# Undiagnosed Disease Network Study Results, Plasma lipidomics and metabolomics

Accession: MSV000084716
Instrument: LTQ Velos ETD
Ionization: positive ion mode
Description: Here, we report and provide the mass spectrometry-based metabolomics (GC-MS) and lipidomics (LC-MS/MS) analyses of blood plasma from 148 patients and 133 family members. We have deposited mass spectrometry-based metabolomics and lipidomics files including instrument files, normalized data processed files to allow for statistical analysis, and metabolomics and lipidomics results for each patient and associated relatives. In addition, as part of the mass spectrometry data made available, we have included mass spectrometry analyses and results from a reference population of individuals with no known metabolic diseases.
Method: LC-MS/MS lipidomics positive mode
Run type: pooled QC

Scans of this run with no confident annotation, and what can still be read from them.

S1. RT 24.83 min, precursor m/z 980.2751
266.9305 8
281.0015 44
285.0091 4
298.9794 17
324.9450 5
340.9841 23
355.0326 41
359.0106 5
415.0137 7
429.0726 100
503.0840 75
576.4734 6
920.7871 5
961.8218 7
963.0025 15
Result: Likely formula C45H51NO22 ([M+Na]+, ion C45H51NNaO22+). This scan alone may not settle the call.
Assigned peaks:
  281.0015: C7H7NO11+•
  285.0091: C7H9O12+
  355.0326: C17H9NO8+•
  415.0137: C15H11O14+

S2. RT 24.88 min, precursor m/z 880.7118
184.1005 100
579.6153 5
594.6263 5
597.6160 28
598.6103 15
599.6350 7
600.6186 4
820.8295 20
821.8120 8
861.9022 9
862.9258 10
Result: Likely the lipid PC O-44:4 (C52H98NO7P, [M+H]+). This scan alone may not settle the call.
Assigned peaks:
  597.6160: C39H81O3+
  598.6103: C38H80NO3+

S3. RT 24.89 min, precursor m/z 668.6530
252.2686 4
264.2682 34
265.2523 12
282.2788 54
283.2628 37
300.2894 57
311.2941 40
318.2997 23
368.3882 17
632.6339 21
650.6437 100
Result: Likely the lipid Cer 42:0;O3 (C42H85NO4, [M+H]+).
Assigned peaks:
  252.2686: C17H34N+
  264.2682: C18H34N+
  265.2523: C18H33O+
  282.2788: C18H36NO+
  283.2628: C18H35O2+
  300.2894: C18H38NO2+
  311.2941: C20H39O2+
  318.2997: C18H40NO3+
  368.3882: C24H50NO+
  632.6339: C42H82NO2+ (loss of 2 H2O)
  650.6437: C42H84NO3+ (loss of H2O)

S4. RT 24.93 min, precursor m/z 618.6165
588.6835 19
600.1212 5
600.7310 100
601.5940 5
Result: Ion formula C41H80NO2+; adduct and structure open. This scan alone may not settle the call. Some main peaks are unassigned, so the spectrum may be mixed.

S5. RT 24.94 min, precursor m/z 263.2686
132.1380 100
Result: Ion formula probably C14H35N2O2+.
Assigned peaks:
  132.1380: C7H18NO+

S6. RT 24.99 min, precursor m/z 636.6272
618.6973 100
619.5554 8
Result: Ion formula probably C41H82NO3+. This scan alone may not settle the call. Some main peaks are unassigned, so the spectrum may be mixed.

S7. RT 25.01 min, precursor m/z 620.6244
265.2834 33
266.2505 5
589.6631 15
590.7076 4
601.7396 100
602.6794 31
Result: Reads as inorganic or metal-containing ion.

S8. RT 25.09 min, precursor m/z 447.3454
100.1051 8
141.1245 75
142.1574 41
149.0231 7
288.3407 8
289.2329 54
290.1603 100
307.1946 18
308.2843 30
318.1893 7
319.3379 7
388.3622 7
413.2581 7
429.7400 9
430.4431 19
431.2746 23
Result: Ion formula probably C28H47O4+. This scan alone may not settle the call. Some main peaks are unassigned, so the spectrum may be mixed.

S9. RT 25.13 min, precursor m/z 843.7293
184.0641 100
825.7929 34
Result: Tentatively the lipid SM 44:1;O2 (C49H99N2O6P, [M+H]+). This scan alone may not settle the call.

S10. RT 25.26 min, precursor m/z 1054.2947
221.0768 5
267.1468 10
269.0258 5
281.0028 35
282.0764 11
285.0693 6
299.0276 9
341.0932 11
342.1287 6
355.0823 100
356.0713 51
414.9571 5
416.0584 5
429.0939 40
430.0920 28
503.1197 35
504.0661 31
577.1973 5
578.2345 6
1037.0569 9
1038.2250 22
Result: Reads as siloxane background ion. This scan alone may not settle the call.

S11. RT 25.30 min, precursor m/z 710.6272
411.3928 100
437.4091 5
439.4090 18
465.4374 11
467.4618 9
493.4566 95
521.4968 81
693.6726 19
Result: Ion formula C43H84NO6+; adduct and structure open. This scan alone may not settle the call.

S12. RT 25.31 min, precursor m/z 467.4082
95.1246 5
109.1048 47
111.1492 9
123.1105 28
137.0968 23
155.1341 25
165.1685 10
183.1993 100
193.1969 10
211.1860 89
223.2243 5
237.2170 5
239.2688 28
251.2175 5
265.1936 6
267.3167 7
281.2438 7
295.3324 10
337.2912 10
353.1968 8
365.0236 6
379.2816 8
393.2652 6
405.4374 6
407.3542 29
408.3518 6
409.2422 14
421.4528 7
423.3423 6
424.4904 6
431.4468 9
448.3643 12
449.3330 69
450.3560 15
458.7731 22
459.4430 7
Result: Ion formula probably C29H55O4+. This scan alone may not settle the call.

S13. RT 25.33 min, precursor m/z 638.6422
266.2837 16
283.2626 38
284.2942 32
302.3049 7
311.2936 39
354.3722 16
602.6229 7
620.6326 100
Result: Likely the lipid Cer 41:0;O2 (C41H83NO3, [M+H]+).
Assigned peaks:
  266.2837: C18H36N+
  283.2626: C18H35O2+
  284.2942: C18H38NO+
  302.3049: C18H40NO2+
  311.2936: C20H39O2+
  354.3722: C23H48NO+
  602.6229: C41H80NO+ (loss of 2 H2O)
  620.6326: C41H82NO2+ (loss of H2O)

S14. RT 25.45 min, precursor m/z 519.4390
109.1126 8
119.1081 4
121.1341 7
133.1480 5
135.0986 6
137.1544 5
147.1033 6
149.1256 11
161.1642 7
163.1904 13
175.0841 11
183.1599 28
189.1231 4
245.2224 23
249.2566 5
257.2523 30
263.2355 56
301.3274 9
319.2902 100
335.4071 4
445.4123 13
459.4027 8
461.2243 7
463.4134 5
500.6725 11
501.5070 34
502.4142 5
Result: Ion formula probably C33H59O4+.

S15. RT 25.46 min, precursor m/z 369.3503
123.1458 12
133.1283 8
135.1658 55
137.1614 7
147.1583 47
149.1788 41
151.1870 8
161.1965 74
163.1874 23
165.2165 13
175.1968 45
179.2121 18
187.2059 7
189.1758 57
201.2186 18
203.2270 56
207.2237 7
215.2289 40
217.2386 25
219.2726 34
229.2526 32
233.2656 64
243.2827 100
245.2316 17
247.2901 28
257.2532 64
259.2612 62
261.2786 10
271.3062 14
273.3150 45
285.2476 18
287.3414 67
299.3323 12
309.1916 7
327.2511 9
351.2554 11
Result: Ion formula C27H45+; adduct and structure open. This scan alone may not settle the call. Some main peaks are unassigned, so the spectrum may be mixed.

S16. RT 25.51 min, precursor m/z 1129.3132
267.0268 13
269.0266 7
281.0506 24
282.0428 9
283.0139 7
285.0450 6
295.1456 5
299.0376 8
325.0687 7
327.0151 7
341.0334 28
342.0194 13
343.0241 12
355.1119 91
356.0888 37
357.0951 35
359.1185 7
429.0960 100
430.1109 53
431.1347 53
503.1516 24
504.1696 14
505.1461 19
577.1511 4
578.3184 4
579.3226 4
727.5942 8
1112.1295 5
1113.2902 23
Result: Reads as siloxane background ion. This scan alone may not settle the call.
